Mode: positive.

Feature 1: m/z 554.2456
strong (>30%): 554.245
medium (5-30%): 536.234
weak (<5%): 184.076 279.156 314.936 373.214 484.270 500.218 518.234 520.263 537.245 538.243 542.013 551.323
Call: Losses from the precursor: H2O to 536.234. Formula candidates: C30H37FN3O4S+, score 0.10. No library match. Retention 4.0 min.

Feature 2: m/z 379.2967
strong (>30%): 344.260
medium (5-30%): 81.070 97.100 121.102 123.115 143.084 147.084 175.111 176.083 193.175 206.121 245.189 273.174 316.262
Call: Tentative composition C22H39N2O3+. This scan alone may not settle the call. Much of the strong signal is not assigned to this ion. Retention 4.0 min.

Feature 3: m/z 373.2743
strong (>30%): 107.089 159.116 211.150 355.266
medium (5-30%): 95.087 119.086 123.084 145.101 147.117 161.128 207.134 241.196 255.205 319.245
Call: Ion formula C24H37O3+; adduct and structure open. Much of the strong signal is not assigned to this ion. Retention 4.0 min.

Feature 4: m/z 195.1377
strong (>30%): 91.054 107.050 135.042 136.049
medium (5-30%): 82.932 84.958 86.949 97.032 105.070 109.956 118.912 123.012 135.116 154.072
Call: Ion formula C12H19O2+; adduct and structure open. This scan alone may not settle the call. Much of the strong signal is not assigned to this ion. Retention 4.1 min.

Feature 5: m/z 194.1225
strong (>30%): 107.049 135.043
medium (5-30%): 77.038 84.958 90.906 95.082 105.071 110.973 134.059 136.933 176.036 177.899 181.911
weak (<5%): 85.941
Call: No confident formula. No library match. Retention 4.1 min.

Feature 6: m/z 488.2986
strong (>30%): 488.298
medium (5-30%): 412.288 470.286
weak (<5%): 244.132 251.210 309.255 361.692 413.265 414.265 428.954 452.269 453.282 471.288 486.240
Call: Likely glycocholic acid, CC(CCC(=O)NCC(=O)O)C1CCC2C3C(O)CC4CC(O)CCC4(C)C3CC(O)C12C or a close isomer (C26H43NO6, [M+Na]+). Retention 4.2 min.

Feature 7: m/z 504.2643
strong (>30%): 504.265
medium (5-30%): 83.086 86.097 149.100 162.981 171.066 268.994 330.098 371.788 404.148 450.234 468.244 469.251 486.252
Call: Losses from the precursor: H2O to 486.252, 2 H2O to 468.244. No confident formula. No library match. Retention 4.3 min.

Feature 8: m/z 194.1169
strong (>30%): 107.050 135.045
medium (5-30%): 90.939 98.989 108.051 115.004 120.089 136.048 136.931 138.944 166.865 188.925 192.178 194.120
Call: Ion formula C11H16NO2+; adduct and structure open. This scan alone may not settle the call. Retention 4.3 min.

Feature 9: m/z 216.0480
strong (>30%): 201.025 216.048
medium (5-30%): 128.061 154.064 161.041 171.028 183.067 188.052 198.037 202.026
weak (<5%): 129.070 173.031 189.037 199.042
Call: Likely formula C12H9NOS ([M+H]+, ion C12H10NOS+). Retention 4.4 min.

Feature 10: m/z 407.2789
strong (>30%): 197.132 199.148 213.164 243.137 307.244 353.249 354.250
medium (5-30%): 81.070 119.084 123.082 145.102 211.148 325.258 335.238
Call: Ion formula C24H39O5+; adduct and structure open. This scan alone may not settle the call. Retention 4.5 min.

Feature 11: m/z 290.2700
strong (>30%): 242.248 [C15H32NO+] 290.269 [C16H36NO3+ (precursor)]
medium (5-30%): 88.075 [C4H10NO+] 89.076 117.070 118.085 170.010 187.114 205.076 211.114 225.805 242.097 243.249 269.085
Call: Ion formula C16H36NO3+; adduct and structure open. This scan alone may not settle the call. Confidence 0.95. Retention 4.5 min.

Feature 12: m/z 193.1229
strong (>30%): 135.044 [C8H7O2+]
medium (5-30%): 83.060 84.957 100.991 105.071 107.048 [C7H7O+] 107.930 108.082 113.985 150.134 152.119 160.912 165.908 168.925
Call: Likely formula C12H16O2 ([M+H]+, ion C12H17O2+). Confidence 0.77. Retention 4.5 min.
Chance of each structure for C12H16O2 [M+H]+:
Benzyl isovalerate, CC(C)CC(=O)OCc1ccccc1: 0.32
benzyl (2R)-2-methylbutanoate, CCC(C)C(=O)OCc1ccccc1: 0.04
none of these: 0.64

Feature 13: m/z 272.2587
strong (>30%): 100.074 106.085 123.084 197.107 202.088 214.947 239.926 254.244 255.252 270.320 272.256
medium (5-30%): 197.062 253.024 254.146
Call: No confident formula. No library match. Retention 4.5 min.

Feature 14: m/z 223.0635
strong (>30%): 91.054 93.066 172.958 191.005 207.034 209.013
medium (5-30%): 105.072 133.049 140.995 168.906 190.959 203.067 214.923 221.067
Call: Tentative composition C9H19S3+. This scan alone may not settle the call. Much of the strong signal is not assigned to this ion. Retention 4.5 min.

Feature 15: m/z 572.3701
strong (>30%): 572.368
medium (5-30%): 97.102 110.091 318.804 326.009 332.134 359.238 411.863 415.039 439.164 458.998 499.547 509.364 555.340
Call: Ion formula C30H51N3NaO6+; adduct and structure open. This ion alone may not settle the call. Retention 4.6 min.

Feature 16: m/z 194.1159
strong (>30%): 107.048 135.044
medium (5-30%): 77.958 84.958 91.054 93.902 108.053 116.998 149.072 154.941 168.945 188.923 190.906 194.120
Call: Low-mass fragments fit 91.054 C7H7+. No confident formula. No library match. Retention 4.7 min.

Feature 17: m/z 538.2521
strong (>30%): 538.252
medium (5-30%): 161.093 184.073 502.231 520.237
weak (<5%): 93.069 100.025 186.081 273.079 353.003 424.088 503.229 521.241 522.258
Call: Losses from the precursor: 2 H2O to 502.231. Low-mass fragments fit 93.069 C7H9+. No confident formula. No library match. Retention 4.8 min.

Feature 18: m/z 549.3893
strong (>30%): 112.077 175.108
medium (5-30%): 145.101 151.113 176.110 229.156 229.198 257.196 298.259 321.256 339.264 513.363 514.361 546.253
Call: Likely formula C31H52N2O6 ([M+H]+, ion C31H53N2O6+). Retention 4.8 min.

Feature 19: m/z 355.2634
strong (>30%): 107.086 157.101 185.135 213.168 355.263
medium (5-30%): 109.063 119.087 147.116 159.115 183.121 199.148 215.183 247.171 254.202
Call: Low-mass fragments fit 157.101 C12H13+, 107.086 C8H11+. No confident formula. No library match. Retention 4.8 min.

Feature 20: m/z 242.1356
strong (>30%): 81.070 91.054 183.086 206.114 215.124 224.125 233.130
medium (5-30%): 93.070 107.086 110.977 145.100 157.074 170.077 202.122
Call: Losses from the precursor: H2O to 224.125, HCN to 215.124, 2 H2O to 206.114. No confident formula. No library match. Retention 4.9 min.

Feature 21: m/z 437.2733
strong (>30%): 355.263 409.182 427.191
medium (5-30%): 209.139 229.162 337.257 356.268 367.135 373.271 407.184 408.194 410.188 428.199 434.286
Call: Tentative composition C25H41O4S+. This scan alone may not settle the call. Much of the strong signal is not assigned to this ion. Retention 4.9 min.

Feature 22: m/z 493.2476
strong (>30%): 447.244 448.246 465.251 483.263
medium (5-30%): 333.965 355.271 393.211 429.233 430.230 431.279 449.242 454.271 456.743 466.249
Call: Tentative composition C27H33N4O5+. This scan alone may not settle the call. Retention 4.9 min.

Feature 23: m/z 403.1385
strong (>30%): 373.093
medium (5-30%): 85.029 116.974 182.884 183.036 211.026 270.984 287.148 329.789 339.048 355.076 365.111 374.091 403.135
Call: Ion formula C21H23O8+; adduct and structure open. Retention 5.0 min.

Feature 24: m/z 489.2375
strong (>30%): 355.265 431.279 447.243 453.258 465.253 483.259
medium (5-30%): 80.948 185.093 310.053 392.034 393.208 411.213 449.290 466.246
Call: Losses from the precursor: HCl to 453.258. No confident formula. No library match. Retention 5.0 min.

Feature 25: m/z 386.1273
strong (>30%): 229.108 [C12H13N4O+] 230.118 [C14H16NO2+] 231.125 [C14H17NO2+•] 386.126 [C18H20N5O3S+ (precursor)]
medium (5-30%): 108.044 [C6H6NO+] 156.015 164.057 [C6H6N5O+] 215.096 [C8H15N4OS+] 232.121 267.140 271.253 305.129 309.127 320.153
Call: Likely formula C18H19N5O3S ([M+H]+, ion C18H20N5O3S+). Confidence 0.74. Retention 5.0 min.
Chance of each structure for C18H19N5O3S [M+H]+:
COc1ccc(C)c(Nc2nccnc2NS(=O)(=O)c2cccc(N)c2)c1: 0.07
Nc1ccc(S(=O)(=O)Nc2nc3ccccc3nc2N2CCOCC2)cc1: 0.05
none of these: 0.88

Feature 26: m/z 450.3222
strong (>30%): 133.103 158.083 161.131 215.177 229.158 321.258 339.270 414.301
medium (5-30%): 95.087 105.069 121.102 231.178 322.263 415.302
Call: Tentatively glycodeoxycholic acid, CC(CCC(=O)NCC(=O)O)C1CCC2C3CCC4CC(O)CCC4(C)C3CC(O)C12C (C26H43NO5, [M+H]+). Retention 5.1 min.

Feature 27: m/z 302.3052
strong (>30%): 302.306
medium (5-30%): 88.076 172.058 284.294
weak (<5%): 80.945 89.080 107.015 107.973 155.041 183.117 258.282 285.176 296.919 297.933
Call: Ion formula C18H40NO2+; adduct and structure open. Retention 5.1 min.

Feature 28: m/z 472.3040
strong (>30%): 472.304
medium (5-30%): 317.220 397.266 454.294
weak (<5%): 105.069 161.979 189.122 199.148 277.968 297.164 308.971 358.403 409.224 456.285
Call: Tentative composition C26H43NNaO5+. Retention 5.1 min.

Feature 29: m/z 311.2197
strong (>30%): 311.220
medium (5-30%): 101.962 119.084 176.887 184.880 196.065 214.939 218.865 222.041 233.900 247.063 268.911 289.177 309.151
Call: Tentative composition C16H32NaO4+. This ion alone may not settle the call. Retention 5.2 min.

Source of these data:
Species: Enterococcus faecium
Mass spectrometer: maXis
Strain: Enterococcus faecium 503
Time: 72 h anaerobic incubation
Method: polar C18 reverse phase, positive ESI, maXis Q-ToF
Extract: methanol
Medium: fecal culture medium with bile salts
Material: bacterial culture
Title: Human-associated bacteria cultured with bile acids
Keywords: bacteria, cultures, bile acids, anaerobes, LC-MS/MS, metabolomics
